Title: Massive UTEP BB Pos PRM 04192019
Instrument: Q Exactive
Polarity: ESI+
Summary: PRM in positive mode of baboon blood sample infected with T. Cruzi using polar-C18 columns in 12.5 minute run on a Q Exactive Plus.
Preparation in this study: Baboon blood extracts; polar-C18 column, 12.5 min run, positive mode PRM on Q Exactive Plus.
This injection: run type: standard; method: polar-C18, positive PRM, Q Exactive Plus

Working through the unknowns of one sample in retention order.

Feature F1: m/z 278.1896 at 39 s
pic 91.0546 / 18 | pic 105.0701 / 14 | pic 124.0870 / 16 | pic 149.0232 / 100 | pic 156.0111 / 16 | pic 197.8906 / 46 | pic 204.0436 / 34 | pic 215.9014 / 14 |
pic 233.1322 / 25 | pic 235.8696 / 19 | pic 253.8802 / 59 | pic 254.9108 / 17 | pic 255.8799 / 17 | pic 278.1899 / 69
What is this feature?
Mass differences fit C2H7N to 233.1322. Fragments: 233.1322 C18H17+, 105.0701 C8H9+, 91.0546 C7H7+. Composition C20H24N+; not identified further. Some main peaks are unassigned, so the spectrum may be mixed.

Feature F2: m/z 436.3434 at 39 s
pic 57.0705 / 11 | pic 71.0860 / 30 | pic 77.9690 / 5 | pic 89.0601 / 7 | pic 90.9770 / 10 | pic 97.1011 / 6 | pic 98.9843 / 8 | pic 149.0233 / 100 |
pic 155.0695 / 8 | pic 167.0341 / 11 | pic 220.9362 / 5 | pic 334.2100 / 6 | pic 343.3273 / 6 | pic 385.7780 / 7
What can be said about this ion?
Assigned ions: 167.0341 C8H7O4+, 149.0233 C8H5O3+, 97.1011 C7H13+, 71.0860 C5H11+, 57.0705 C4H9+. Ion C26H46NO4+, likely [M+NH4]+ of C26H42O4; structure open. Class: Benzene and substituted derivatives.
Structure candidates for C26H42O4 [M+NH4]+, most likely first: Dinonyl phthalate, CCCCCCCCCOC(=O)c1ccccc1C(=O)OCCCCCCCCC: 11%; Octyl decyl phthalate, CCCCCCCCCCOC(=O)c1ccccc1C(=O)OCCCCCCCC: 5%; 1-O-heptyl 2-O-undecyl benzene-1,2-dicarboxylate, CCCCCCCCCCCOC(=O)c1ccccc1C(=O)OCCCCCCC: 4%; bis(2-ethylheptyl) benzene-1,2-dicarboxylate, CCCCCC(CC)COC(=O)c1ccccc1C(=O)OCC(CC)CCCCC: 3%; not listed: 77%

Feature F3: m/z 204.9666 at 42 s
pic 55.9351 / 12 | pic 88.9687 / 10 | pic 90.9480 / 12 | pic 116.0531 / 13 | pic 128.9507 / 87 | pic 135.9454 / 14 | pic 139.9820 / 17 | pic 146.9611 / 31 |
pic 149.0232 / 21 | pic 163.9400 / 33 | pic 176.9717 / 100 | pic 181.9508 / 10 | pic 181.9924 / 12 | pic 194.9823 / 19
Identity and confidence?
Likely inorganic or metal-containing ion.

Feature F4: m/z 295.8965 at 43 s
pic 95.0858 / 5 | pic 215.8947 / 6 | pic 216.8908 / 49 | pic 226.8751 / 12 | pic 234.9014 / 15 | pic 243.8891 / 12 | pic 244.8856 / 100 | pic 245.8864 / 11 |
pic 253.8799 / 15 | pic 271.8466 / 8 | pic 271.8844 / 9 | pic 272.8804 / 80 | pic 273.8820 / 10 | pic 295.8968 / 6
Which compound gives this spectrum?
Likely inorganic or metal-containing ion.

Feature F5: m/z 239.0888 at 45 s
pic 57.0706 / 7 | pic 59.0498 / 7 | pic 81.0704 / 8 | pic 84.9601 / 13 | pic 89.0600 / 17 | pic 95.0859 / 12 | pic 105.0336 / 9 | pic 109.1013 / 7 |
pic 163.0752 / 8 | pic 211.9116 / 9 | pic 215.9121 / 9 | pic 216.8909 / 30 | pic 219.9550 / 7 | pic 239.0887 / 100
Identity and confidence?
Ion formula probably C10H16NaO5+. This spectrum alone may not be enough to confirm it.

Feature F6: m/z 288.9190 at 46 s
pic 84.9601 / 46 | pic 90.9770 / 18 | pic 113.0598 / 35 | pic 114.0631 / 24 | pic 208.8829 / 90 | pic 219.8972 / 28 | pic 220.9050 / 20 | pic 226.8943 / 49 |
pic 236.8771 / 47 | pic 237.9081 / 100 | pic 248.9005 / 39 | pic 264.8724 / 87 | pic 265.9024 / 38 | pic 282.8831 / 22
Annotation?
Likely inorganic or metal-containing ion.

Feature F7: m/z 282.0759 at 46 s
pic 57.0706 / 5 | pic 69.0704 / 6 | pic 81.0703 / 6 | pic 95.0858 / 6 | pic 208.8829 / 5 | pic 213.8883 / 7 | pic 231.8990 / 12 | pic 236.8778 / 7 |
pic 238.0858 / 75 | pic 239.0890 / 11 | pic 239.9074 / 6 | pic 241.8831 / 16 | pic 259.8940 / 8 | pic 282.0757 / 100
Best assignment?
Mass differences fit CO2 to 238.0858. Low-mass fragments fit 95.0858 C7H11+, 81.0703 C6H9+, 69.0704 C5H9+, 57.0706 C4H9+. Ranked ion formulas (unconfirmed): C16H12NO4+ (score 0.35, explains 36%). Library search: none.

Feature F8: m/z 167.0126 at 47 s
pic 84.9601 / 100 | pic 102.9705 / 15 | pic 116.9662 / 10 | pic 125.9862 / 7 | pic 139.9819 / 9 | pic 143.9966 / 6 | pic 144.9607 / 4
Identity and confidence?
Likely inorganic or metal-containing ion.

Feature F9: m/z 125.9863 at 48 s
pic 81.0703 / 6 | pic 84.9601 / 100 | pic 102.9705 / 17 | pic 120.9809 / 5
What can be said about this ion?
Likely calcium adduct ion: CaC3H4NO2+.

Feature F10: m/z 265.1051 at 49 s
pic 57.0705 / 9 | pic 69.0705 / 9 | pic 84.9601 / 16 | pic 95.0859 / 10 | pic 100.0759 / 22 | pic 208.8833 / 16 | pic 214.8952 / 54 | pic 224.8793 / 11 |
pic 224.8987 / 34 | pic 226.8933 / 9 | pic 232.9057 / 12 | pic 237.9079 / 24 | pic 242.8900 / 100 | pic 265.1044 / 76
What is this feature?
Ion C12H18NaO5+, likely [M+Na]+ of C12H18O5; structure open. Some main peaks are unassigned, so the spectrum may be mixed.

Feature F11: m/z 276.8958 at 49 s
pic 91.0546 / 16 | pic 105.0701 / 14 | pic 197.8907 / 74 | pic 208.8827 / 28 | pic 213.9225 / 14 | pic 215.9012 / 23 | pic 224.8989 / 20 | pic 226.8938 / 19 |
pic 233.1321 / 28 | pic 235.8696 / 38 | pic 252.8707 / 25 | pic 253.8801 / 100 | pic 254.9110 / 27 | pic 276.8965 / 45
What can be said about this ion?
Likely inorganic or metal-containing ion.

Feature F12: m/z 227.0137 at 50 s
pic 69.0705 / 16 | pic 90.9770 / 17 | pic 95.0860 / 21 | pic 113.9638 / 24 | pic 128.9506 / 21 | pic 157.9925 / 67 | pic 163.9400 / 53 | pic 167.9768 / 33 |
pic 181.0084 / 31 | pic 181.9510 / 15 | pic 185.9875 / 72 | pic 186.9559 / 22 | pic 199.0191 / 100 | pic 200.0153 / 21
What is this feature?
Mass differences fit CO to 199.0191, CH2O2 to 181.0084. Formula: undetermined. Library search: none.

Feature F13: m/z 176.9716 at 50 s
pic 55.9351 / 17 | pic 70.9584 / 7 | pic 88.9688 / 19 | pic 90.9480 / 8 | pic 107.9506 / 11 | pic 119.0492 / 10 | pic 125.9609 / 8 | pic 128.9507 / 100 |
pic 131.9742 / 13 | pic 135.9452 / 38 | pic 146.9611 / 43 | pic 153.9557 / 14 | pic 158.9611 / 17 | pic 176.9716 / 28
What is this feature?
Likely inorganic or metal-containing ion.

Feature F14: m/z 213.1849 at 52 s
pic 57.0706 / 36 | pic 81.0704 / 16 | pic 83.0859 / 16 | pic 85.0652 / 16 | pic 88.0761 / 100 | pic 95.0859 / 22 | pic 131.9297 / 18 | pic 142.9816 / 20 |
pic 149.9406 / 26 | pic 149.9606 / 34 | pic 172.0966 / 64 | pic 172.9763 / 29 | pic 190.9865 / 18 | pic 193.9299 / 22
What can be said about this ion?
Ion formula probably C13H25O2+. This spectrum alone may not be enough to confirm it. Some main peaks are unassigned, so the spectrum may be mixed.

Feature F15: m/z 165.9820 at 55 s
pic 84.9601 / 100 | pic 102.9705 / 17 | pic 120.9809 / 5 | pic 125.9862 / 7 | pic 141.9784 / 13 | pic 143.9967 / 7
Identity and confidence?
Likely inorganic or metal-containing ion.

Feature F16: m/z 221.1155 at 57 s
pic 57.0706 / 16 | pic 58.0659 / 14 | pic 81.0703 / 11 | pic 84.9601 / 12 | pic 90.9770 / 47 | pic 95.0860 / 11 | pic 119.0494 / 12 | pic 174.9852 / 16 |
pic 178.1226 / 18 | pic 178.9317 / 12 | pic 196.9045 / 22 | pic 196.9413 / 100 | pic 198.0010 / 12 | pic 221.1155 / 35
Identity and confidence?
Low-mass fragments fit 95.0860 C7H11+, 81.0703 C6H9+, 58.0659 C3H8N+, 57.0706 C4H9+. Formula: undetermined. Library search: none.

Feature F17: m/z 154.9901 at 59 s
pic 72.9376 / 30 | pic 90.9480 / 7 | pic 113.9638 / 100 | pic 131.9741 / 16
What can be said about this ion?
Likely inorganic or metal-containing ion.

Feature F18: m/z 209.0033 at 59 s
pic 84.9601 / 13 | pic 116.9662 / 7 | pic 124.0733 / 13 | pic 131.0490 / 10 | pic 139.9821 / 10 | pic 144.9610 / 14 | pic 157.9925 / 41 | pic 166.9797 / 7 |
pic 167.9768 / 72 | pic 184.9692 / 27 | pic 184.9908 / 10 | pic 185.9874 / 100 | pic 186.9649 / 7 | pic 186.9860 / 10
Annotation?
Likely inorganic or metal-containing ion.

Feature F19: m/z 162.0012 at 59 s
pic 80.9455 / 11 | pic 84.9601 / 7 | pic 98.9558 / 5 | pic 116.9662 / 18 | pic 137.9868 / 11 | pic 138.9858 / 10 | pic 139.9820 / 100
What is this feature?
Likely inorganic or metal-containing ion.

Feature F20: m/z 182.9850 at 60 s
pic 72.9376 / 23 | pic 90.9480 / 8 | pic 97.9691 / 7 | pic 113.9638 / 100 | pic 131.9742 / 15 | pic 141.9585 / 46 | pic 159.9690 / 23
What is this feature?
Likely inorganic or metal-containing ion.

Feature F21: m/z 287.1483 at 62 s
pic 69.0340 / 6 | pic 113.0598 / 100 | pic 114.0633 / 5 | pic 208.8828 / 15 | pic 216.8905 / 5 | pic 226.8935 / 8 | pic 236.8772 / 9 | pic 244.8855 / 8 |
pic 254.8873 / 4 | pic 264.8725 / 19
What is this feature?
Fragments: 113.0598 C6H9O2+, 69.0340 C4H5O+. Tentatively C=C(C)C(=O)OCCOCCOCCOC(=O)C(=C)C (C14H22O6, [M+H]+).
Structure candidates for C14H22O6 [M+H]+, most likely first: C=C(C)C(=O)OCCOCCOCCOC(=O)C(=C)C: 64%; not listed: 36%

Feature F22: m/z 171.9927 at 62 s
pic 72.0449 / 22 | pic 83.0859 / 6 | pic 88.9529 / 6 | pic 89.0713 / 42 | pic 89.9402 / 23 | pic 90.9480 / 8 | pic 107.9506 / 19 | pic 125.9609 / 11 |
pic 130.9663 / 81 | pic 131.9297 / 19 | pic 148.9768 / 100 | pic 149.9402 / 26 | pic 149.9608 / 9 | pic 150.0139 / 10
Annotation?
Likely inorganic or metal-containing ion.

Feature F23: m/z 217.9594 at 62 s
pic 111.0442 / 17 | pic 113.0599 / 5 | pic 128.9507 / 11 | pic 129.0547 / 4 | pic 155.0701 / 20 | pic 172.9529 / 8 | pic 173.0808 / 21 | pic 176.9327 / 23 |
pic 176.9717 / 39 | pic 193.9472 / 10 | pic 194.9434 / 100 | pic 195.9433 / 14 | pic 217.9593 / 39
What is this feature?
Likely inorganic or metal-containing ion.

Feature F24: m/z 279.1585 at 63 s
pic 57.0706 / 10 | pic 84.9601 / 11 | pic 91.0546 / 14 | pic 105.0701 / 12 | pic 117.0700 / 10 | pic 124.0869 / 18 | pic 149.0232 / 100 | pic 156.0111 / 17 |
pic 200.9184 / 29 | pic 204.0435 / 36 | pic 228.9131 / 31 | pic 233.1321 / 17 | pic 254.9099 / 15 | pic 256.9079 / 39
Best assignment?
Ion C16H23O4+, likely [M+H]+ of C16H22O4; structure open.

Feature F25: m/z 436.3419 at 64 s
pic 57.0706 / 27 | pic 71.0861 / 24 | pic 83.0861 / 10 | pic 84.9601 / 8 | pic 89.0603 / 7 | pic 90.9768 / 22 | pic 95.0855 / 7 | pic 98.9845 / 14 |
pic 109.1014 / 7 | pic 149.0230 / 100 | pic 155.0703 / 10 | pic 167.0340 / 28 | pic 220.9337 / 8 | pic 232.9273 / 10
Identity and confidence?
Assigned ions: 167.0340 C8H7O4+, 149.0230 C8H5O3+, 71.0861 C5H11+, 57.0706 C4H9+. Tentatively Diisononyl phthalate, CC(C)CCCCCCOC(=O)c1ccccc1C(=O)OCCCCCCC(C)C or a related isomer (C26H42O4, [M+NH4]+).
Structure candidates for C26H42O4 [M+NH4]+, most likely first: Diisononyl phthalate, CC(C)CCCCCCOC(=O)c1ccccc1C(=O)OCCCCCCC(C)C: 39%; Dinonyl phthalate, CCCCCCCCCOC(=O)c1ccccc1C(=O)OCCCCCCCCC: 9%; Octyl decyl phthalate, CCCCCCCCCCOC(=O)c1ccccc1C(=O)OCCCCCCCC: 6%; bis(2-ethylheptyl) benzene-1,2-dicarboxylate, CCCCCC(CC)COC(=O)c1ccccc1C(=O)OCC(CC)CCCCC: 3%; not listed: 43%

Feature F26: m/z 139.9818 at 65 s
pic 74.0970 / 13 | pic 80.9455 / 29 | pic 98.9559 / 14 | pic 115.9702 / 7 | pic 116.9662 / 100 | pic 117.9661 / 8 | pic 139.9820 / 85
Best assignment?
Likely inorganic or metal-containing ion. A better scan would help confirm this.

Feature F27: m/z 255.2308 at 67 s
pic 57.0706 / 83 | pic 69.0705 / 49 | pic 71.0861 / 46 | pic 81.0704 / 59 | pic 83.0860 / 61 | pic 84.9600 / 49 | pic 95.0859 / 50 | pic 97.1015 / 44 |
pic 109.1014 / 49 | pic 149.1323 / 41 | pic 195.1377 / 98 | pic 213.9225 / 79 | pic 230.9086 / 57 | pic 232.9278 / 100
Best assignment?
Peaks explained: 109.1014 C8H13+, 95.0859 C7H11+, 83.0860 C6H11+, 81.0704 C6H9+, 69.0705 C5H9+, 57.0706 C4H9+. Composition C16H31O2+; not identified further.

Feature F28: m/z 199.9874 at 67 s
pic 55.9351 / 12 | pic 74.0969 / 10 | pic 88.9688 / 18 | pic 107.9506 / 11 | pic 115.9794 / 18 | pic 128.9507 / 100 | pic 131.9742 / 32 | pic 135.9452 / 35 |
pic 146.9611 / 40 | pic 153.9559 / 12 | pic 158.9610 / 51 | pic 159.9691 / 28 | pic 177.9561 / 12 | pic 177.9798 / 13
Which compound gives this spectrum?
Likely inorganic or metal-containing ion.

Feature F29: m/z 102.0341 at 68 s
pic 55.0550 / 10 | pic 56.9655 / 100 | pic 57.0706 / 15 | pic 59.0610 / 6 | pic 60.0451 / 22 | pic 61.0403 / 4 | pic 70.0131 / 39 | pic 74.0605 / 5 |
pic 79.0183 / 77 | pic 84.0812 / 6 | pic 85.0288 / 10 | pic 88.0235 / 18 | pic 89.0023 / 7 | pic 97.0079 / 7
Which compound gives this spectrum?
Formula: undetermined. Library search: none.
